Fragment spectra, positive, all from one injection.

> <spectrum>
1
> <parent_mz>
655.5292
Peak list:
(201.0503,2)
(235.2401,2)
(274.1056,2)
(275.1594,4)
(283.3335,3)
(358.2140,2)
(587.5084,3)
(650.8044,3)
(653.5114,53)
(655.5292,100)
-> Ion formula probably C40H72NaO5+. A better scan would help confirm this. Retention 865 s.

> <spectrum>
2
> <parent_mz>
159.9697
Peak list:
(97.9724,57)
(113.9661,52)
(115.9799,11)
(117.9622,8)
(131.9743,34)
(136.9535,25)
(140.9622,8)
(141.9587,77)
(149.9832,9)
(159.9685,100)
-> Reads as inorganic or metal-containing ion. Retention 885 s.

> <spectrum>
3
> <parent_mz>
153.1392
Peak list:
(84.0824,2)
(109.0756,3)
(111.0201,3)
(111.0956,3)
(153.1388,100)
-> Ion formula probably C9H17N2+. Retention 876 s.

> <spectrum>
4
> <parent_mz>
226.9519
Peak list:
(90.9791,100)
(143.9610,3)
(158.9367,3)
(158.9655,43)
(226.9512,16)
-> Reads as inorganic or metal-containing ion. Retention 879 s.

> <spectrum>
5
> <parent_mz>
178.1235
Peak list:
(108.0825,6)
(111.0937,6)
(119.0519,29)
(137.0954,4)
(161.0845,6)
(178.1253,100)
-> Composition C11H16NO+; not identified further. A better scan would help confirm this. Retention 876 s.

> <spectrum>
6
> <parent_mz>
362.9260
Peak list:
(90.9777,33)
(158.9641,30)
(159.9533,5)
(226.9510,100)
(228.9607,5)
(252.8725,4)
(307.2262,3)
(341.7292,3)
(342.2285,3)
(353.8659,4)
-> Reads as inorganic or metal-containing ion. Retention 876 s.

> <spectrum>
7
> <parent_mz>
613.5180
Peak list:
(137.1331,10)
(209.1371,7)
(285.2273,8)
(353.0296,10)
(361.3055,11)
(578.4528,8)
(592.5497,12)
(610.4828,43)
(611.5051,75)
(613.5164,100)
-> Small ions: 137.1331 C10H17+. Retention 853 s.

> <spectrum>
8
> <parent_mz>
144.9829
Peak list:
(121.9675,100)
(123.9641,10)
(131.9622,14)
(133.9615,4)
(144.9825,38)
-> Reads as inorganic or metal-containing ion. Retention 870 s.

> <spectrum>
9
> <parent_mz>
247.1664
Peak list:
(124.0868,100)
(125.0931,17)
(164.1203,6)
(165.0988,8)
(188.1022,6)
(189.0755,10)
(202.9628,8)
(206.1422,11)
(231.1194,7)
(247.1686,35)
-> Composition C12H19N6+; not identified further. A better scan would help confirm this. Retention 875 s.
Assigned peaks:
124.0868 C6H10N3+
164.1203 C9H14N3+ (C3H5N3 lost)
206.1422 C10H16N5+ (C2H3N lost)
247.1686 precursor

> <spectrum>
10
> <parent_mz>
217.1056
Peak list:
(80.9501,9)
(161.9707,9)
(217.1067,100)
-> Reads as inorganic or metal-containing ion. A better scan would help confirm this. Retention 857 s.

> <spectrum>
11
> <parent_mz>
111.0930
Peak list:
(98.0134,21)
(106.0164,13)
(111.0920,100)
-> Ion formula probably C6H11N2+. Retention 873 s.

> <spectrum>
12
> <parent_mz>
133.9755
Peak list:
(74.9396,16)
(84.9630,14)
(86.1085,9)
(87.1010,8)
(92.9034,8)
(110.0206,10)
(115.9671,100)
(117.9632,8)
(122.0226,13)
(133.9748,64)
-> Reads as inorganic or metal-containing ion. Retention 883 s.

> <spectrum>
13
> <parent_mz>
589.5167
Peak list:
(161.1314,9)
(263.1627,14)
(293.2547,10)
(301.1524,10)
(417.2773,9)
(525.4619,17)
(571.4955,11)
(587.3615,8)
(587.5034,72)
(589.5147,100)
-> No confident match or formula. Retention 863 s.

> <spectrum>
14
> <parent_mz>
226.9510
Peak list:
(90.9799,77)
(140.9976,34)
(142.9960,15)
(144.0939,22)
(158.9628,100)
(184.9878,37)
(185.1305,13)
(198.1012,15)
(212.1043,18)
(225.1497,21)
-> Likely salt cluster ion: C3HO4F3Na3+. A better scan would help confirm this. Retention 869 s.

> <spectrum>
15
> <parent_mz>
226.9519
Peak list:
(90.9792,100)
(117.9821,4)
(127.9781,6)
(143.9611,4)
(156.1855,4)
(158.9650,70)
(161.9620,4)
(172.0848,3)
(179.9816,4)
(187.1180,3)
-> Reads as inorganic or metal-containing ion. Retention 876 s.

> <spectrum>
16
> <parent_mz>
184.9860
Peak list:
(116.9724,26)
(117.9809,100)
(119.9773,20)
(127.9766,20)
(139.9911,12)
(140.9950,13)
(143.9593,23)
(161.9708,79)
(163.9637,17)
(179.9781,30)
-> Reads as inorganic or metal-containing ion. Retention 880 s.

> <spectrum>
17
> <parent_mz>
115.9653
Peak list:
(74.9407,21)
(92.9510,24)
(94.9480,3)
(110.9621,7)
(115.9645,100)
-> Reads as inorganic or metal-containing ion. Retention 881 s.

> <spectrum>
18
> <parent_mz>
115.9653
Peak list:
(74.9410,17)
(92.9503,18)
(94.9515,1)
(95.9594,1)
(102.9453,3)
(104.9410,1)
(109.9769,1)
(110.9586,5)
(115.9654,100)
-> Reads as inorganic or metal-containing ion. Retention 882 s.

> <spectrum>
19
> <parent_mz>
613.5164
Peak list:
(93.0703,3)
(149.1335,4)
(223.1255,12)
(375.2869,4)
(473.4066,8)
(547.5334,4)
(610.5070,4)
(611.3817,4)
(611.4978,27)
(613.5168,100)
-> Small ions: 149.1335 C11H17+, 93.0703 C7H9+. Retention 864 s.

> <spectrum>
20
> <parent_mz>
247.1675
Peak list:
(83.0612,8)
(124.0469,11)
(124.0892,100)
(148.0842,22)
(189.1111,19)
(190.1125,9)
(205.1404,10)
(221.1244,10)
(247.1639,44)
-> Ion formula probably C12H19N6+. A better scan would help confirm this. Much of the strong signal is not assigned to this ion. Retention 873 s.

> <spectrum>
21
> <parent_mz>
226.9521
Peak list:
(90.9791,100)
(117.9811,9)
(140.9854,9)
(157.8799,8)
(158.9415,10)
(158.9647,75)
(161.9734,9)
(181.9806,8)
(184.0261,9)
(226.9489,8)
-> Likely salt cluster ion: C3HO4F3Na3+. Retention 872 s.

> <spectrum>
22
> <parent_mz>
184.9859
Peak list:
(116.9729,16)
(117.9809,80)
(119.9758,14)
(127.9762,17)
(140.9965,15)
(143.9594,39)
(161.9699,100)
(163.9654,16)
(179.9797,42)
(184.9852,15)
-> Reads as inorganic or metal-containing ion. Retention 883 s.

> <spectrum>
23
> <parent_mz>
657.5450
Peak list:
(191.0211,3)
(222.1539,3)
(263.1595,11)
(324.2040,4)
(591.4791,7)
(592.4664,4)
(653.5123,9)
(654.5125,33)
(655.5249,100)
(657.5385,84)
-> Reads as inorganic or metal-containing ion. Retention 863 s.

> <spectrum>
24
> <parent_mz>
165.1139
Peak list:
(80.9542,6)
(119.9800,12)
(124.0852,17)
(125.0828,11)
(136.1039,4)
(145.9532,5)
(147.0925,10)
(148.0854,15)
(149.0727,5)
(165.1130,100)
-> Small ions: 125.0828 C5H9N4+. Retention 877 s.

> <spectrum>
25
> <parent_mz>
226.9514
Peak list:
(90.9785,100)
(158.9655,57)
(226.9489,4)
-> Reads as inorganic or metal-containing ion. Retention 878 s.

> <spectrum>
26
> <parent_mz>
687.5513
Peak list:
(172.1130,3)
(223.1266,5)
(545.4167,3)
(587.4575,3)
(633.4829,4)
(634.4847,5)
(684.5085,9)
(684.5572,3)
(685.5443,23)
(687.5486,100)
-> Small ions: 172.1130 C12H14N+. Retention 860 s.

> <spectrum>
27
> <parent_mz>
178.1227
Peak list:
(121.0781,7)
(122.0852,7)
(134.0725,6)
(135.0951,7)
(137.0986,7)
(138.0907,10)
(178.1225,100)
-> Ion formula probably C11H16NO+. A better scan would help confirm this. Retention 874 s.

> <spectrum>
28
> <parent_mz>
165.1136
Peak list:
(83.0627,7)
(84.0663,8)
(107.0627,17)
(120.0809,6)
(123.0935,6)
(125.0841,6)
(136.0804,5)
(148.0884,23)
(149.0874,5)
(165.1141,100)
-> Composition C8H13N4+; not identified further. A better scan would help confirm this. Retention 879 s.

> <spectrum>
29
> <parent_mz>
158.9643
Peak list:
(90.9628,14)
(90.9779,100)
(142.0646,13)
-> Likely salt cluster ion: C2H2O4Na3+. A better scan would help confirm this. Retention 851 s.

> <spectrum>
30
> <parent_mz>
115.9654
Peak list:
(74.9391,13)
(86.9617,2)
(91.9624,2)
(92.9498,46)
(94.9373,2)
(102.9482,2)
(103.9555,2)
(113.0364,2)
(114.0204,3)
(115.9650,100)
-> Reads as inorganic or metal-containing ion. Retention 884 s.

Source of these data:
Sample origin: Mus musculus
Acquired on: maXis
Preparation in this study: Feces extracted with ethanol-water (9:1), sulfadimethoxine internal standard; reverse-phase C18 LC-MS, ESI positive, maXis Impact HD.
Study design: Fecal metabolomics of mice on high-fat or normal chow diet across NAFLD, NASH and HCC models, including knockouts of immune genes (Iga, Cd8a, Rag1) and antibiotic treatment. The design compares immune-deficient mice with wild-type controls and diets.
Sample metadata: treatment: high-fat diet; health: T1d, NASH driven HCC; method: reverse phase C18, ESI positive, maXis Impact HD; strain: C57Bl/6; antibiotics: none; time: 6 months; extract: ethanol-water (9:1); genotype: wild type; material: feces
Project: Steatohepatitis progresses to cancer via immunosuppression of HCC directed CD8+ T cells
